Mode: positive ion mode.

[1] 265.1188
247.2052   57% / 234.1355   97% /
206.1066   48% / 131.0344   66% [C5H7O4+] /
119.0866   44% / 117.0698   59% [C9H9+] /
105.0703   78% [C8H9+] / 95.0860   92% [C7H11+] /
92.0576   52% / 91.0547   87% [C7H7+] /
90.8582   38% / 81.0705   49% [C6H9+] /
59.0548   44% / 57.0708   100% [C4H9+]
Identity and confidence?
Best ion formula, uncertain: C13H17N2O4+. This scan alone may not settle the call. It comes off at 8.2 min.

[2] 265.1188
234.1352   83% / 193.2175   42% /
159.1164   54% [C12H15+] / 118.0741   52% /
107.0863   40% [C8H11+] / 95.0863   100% [C7H11+] /
93.0700   70% [C7H9+] / 91.0545   86% [C7H7+] /
81.0705   67% [C6H9+] / 79.0549   59% [C6H7+] /
69.0704   99% [C5H9+] / 67.0548   63% [C5H7+] /
57.0706   57% [C4H9+]
What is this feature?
Best ion formula, uncertain: C13H17N2O4+. It comes off at 8.1 min.

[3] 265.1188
238.7758   34% / 234.1356   99% /
216.7821   41% / 191.0870   37% /
179.8124   31% / 149.1321   35% [C11H17+] /
135.1175   36% [C10H15+] / 121.1015   49% [C9H13+] /
118.0736   41% / 117.0704   55% [C9H9+] /
109.1016   46% [C8H13+] / 107.0858   40% [C8H11+] /
105.0702   74% [C8H9+] / 95.0857   43% [C7H11+] /
93.0701   37% [C7H9+] / 92.0581   42% /
91.0546   100% [C7H7+] / 81.0706   49% [C6H9+] /
69.0706   61% [C5H9+] / 67.0549   45% [C5H7+] /
57.0706   67% [C4H9+]
What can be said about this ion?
Best ion formula, uncertain: C13H17N2O4+. This scan alone may not settle the call. It comes off at 8.1 min.

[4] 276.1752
276.1742   100% [C20H22N+ precursor] / 231.1164   22% [C18H15+] /
229.1021   4% / 216.0931   37% [C17H12+•] /
215.0851   24% / 205.1013   13% [C16H13+ from *C=C1c2ccccc2C=Cc2ccccc21] /
204.0942   3% / 203.0863   3% [C16H11+ from *C=C1c2ccccc2C=Cc2ccccc21] /
191.0860   14% [C15H11+] / 190.0768   3% /
153.0703   4% [C12H9+] / 134.0986   2% /
117.0699   3% [C9H9+] / 115.0548   3% [C9H7+] /
84.0813   18% [C5H10N+] / 58.0658   18% [C3H8N+ dimethyliminium]
What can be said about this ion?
[M+H]+ of C20H21N, probably cyclobenzaprine, CN(C)CCC=C1c2ccccc2C=Cc2ccccc21. It comes off at 8.2 min.
Ranked candidates for C20H21N [M+H]+: 0.76 cyclobenzaprine, CN(C)CCC=C1c2ccccc2C=Cc2ccccc21; 0.24 something else

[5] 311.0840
311.0797   100% [C12H15N4O4S+ precursor] / 302.0420   2% /
293.2104   3% / 283.0792   11% /
245.1022   7% / 239.0897   19% [C10H13N3O4+•] /
238.0853   3% / 230.0803   3% /
218.0227   8% [C6H8N3O4S+] / 211.0938   3% /
211.0584   4% / 183.0636   3% /
173.0586   3% / 156.0768   42% [C6H10N3O2+] /
156.0112   27% [C6H6NO2S+] / 155.0699   2% [C8H11O3+] /
154.0609   3% [C6H8N3O2+] / 145.0822   2% /
110.0601   3% [C6H8NO+] / 108.0446   33% [C6H6NO+] /
92.0499   9% [C6H6N+] / 81.0707   3% [C6H9+] /
69.0706   3% [C5H9+] / 68.0500   5% [C4H6N+] /
67.0544   2% [C5H7+] / 66.9007   2% /
65.0392   3% [C5H5+] / 57.0706   3% [C4H9+]
Best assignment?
Likely Sulfadimethoxine, COc1cc(NS(=O)(=O)c2ccc(N)cc2)nc(OC)n1 or a close isomer (C12H14N4O4S, [M+H]+). It comes off at 8.2 min.
Ranked candidates for C12H14N4O4S [M+H]+: 0.45 Sulfadimethoxine, COc1cc(NS(=O)(=O)c2ccc(N)cc2)nc(OC)n1; 0.16 Sulfadoxine, COc1ncnc(NS(=O)(=O)c2ccc(N)cc2)c1OC; 0.07 sulphamoprine, COc1cc(OC)nc(NS(=O)(=O)c2ccc(N)cc2)n1; 0.32 something else

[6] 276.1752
276.1740   100% [C20H22N+ precursor] / 246.1275   3% [C18H16N+] /
233.1678   2% / 231.1166   30% [C18H15+] /
229.0990   4% / 216.0929   44% [C17H12+•] /
215.0854   33% / 205.1006   18% [C16H13+ from *C=C1c2ccccc2C=Cc2ccccc21] /
203.0853   6% [C16H11+ from *C=C1c2ccccc2C=Cc2ccccc21] / 191.0857   15% [C15H11+] /
190.0776   3% / 153.0701   10% [C12H9+] /
115.0545   4% [C9H7+] / 84.0812   15% [C5H10N+] /
58.0658   16% [C3H8N+ dimethyliminium]
What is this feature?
[M+H]+ of C20H21N, probably cyclobenzaprine, CN(C)CCC=C1c2ccccc2C=Cc2ccccc21. It comes off at 8.2 min.
Ranked candidates for C20H21N [M+H]+: 0.76 cyclobenzaprine, CN(C)CCC=C1c2ccccc2C=Cc2ccccc21; 0.24 something else

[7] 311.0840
311.0798   100% [C12H15N4O4S+ precursor] / 292.9174   3% /
283.0790   20% / 245.1030   10% [C12H13N4O2+] /
239.0891   30% / 238.0852   8% /
230.0784   4% / 218.0229   3% [C6H8N3O4S+] /
211.0939   3% / 211.0587   10% [C8H9N3O4+•] /
210.0547   3% / 193.1031   3% /
183.0632   3% / 182.0603   4% /
173.0583   9% [C9H7N3O+•] / 156.0768   63% [C6H10N3O2+] /
156.0112   36% [C6H6NO2S+] / 154.0618   6% [C6H8N3O2+] /
110.0605   5% [C6H8NO+] / 108.0448   54% [C6H6NO+] /
92.0499   20% [C6H6N+] / 68.0501   9% [C4H6N+] /
67.0549   3% [C5H7+] / 65.0393   10% [C5H5+] /
57.0706   3% [C4H9+]
Best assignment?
Likely Sulfadimethoxine, COc1cc(NS(=O)(=O)c2ccc(N)cc2)nc(OC)n1 or a close isomer (C12H14N4O4S, [M+H]+). It comes off at 8.1 min.
Ranked candidates for C12H14N4O4S [M+H]+: 0.45 Sulfadimethoxine, COc1cc(NS(=O)(=O)c2ccc(N)cc2)nc(OC)n1; 0.16 Sulfadoxine, COc1ncnc(NS(=O)(=O)c2ccc(N)cc2)c1OC; 0.07 sulphamoprine, COc1cc(OC)nc(NS(=O)(=O)c2ccc(N)cc2)n1; 0.32 something else

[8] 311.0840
311.0798   100% [C12H15N4O4S+ precursor] / 283.0785   13% /
275.9460   3% / 245.1030   11% [C12H13N4O2+] /
239.0896   28% [C10H13N3O4+•] / 238.0873   3% /
218.0225   5% [C6H8N3O4S+] / 211.0948   7% [C9H13N3O3+•] /
211.0582   9% [C8H9N3O4+•] / 191.0045   3% /
173.0586   6% / 157.0504   2% /
156.0768   59% [C6H10N3O2+] / 156.0115   37% [C6H6NO2S+] /
154.0617   5% [C6H8N3O2+] / 152.1433   2% /
127.0505   4% [C5H7N2O2+] / 119.0852   3% [C9H11+] /
110.0602   6% [C6H8NO+] / 108.0447   47% [C6H6NO+] /
97.1015   3% / 92.0498   19% [C6H6N+] /
86.1001   2% / 69.0707   3% [C5H9+] /
68.0501   6% [C4H6N+] / 65.0393   3% [C5H5+]
Which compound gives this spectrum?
Likely Sulfadimethoxine, COc1cc(NS(=O)(=O)c2ccc(N)cc2)nc(OC)n1 or a close isomer (C12H14N4O4S, [M+H]+). It comes off at 8.1 min.
Ranked candidates for C12H14N4O4S [M+H]+: 0.45 Sulfadimethoxine, COc1cc(NS(=O)(=O)c2ccc(N)cc2)nc(OC)n1; 0.16 Sulfadoxine, COc1ncnc(NS(=O)(=O)c2ccc(N)cc2)c1OC; 0.07 sulphamoprine, COc1cc(OC)nc(NS(=O)(=O)c2ccc(N)cc2)n1; 0.32 something else

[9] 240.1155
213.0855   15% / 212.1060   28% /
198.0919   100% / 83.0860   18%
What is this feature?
Best ion formula, uncertain: C13H19ClNO+. This scan alone may not settle the call. It comes off at 8.1 min.

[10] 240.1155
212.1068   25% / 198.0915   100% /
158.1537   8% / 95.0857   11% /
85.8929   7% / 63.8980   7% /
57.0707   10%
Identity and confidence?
Best ion formula, uncertain: C13H19ClNO+. This scan alone may not settle the call. It comes off at 8.1 min.

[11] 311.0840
311.0799   100% [C12H15N4O4S+ precursor] / 293.2480   3% /
283.0794   13% / 257.8344   2% /
245.1029   10% [C12H13N4O2+] / 239.0897   24% [C10H13N3O4+•] /
238.0864   5% / 218.0231   3% [C6H8N3O4S+] /
211.0946   7% [C9H13N3O3+•] / 211.0586   12% [C8H9N3O4+•] /
183.0627   4% / 173.0589   5% /
156.0767   59% [C6H10N3O2+] / 156.0112   32% [C6H6NO2S+] /
155.0689   3% / 154.0612   5% [C6H8N3O2+] /
127.0506   3% [C5H7N2O2+] / 110.0602   6% [C6H8NO+] /
108.0446   49% [C6H6NO+] / 95.0862   4% [C7H11+] /
92.0499   19% [C6H6N+] / 81.0704   3% [C6H9+] /
79.0185   3% [C5H3O+] / 69.0705   4% [C5H9+] /
68.0502   7% [C4H6N+] / 65.0393   6% [C5H5+]
Identity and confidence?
Likely Sulfadimethoxine, COc1cc(NS(=O)(=O)c2ccc(N)cc2)nc(OC)n1 or a close isomer (C12H14N4O4S, [M+H]+). It comes off at 8.2 min.
Ranked candidates for C12H14N4O4S [M+H]+: 0.45 Sulfadimethoxine, COc1cc(NS(=O)(=O)c2ccc(N)cc2)nc(OC)n1; 0.16 Sulfadoxine, COc1ncnc(NS(=O)(=O)c2ccc(N)cc2)c1OC; 0.07 sulphamoprine, COc1cc(OC)nc(NS(=O)(=O)c2ccc(N)cc2)n1; 0.32 something else

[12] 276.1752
276.1742   100% [C20H22N+ precursor] / 231.1168   14% [C18H15+] /
229.1009   5% / 216.0932   35% [C17H12+•] /
215.0853   26% / 205.1012   14% [C16H13+ from *C=C1c2ccccc2C=Cc2ccccc21] /
204.0927   3% / 203.0856   3% [C16H11+ from *C=C1c2ccccc2C=Cc2ccccc21] /
202.0770   2% / 193.1025   2% /
191.0858   13% [C15H11+] / 177.8800   2% /
153.0703   4% [C12H9+] / 115.0546   5% [C9H7+] /
103.0545   1% [C8H7+] / 91.0548   3% [C7H7+ benzyl/tropylium] /
85.9704   1% / 85.9526   2% /
84.0813   13% [C5H10N+] / 58.0659   13% [C3H8N+ dimethyliminium]
What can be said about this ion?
[M+H]+ of C20H21N, probably cyclobenzaprine, CN(C)CCC=C1c2ccccc2C=Cc2ccccc21. It comes off at 8.1 min.
Ranked candidates for C20H21N [M+H]+: 0.76 cyclobenzaprine, CN(C)CCC=C1c2ccccc2C=Cc2ccccc21; 0.24 something else

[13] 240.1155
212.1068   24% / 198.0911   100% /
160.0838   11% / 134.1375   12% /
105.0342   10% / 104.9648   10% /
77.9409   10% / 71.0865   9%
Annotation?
Best ion formula, uncertain: C13H19ClNO+. This scan alone may not settle the call. It comes off at 8.2 min.

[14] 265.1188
219.1150   40% / 159.9222   25% /
156.0888   31% / 133.1009   26% [C10H13+] /
118.0734   29% / 117.0704   54% [C9H9+] /
109.1014   52% [C8H13+] / 106.0736   60% /
105.0703   100% [C8H9+] / 95.0857   60% [C7H11+] /
93.0704   36% [C7H9+] / 92.0580   33% /
91.0547   75% [C7H7+] / 83.0857   28% [C6H11+] /
81.0703   54% [C6H9+] / 73.8879   24% /
69.0706   62% [C5H9+] / 67.0549   53% [C5H7+] /
66.8919   22% / 57.9918   24% [CNO2+] /
57.0706   47% [C4H9+] / 57.0344   28% [C3H5O+]
What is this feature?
Best ion formula, uncertain: C13H17N2O4+. It comes off at 8.1 min.

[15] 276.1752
276.1745   100% [C20H22N+ precursor] / 249.9706   2% /
246.1288   2% [C18H16N+] / 239.1783   2% /
235.1671   2% / 233.1337   2% /
231.1167   24% [C18H15+] / 229.1013   6% /
216.0933   48% [C17H12+•] / 215.0855   30% /
205.1011   18% [C16H13+ from *C=C1c2ccccc2C=Cc2ccccc21] / 204.0932   5% /
203.0862   6% [C16H11+ from *C=C1c2ccccc2C=Cc2ccccc21] / 202.0789   3% /
193.0536   2% / 191.0858   18% [C15H11+] /
190.0782   4% / 185.0777   2% /
153.0698   7% [C12H9+] / 135.8632   2% /
117.0703   2% / 115.0546   6% [C9H7+] /
84.0813   21% [C5H10N+] / 70.0659   2% /
58.0659   22% [C3H8N+ dimethyliminium]
Which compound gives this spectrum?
[M+H]+ of C20H21N, probably cyclobenzaprine, CN(C)CCC=C1c2ccccc2C=Cc2ccccc21. It comes off at 8.1 min.
Ranked candidates for C20H21N [M+H]+: 0.76 cyclobenzaprine, CN(C)CCC=C1c2ccccc2C=Cc2ccccc21; 0.24 something else

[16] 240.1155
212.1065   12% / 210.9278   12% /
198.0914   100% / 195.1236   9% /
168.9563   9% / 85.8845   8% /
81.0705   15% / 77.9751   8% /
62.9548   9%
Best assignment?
Best ion formula, uncertain: C13H19ClNO+. This scan alone may not settle the call. It comes off at 8.1 min.

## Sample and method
MS platform: Q Exactive Plus
Preparation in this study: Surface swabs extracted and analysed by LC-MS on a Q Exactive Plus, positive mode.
Run type: standard
Method: positive mode, Q Exactive Plus
Dataset: 06242021-swab-project- -run-by
Repository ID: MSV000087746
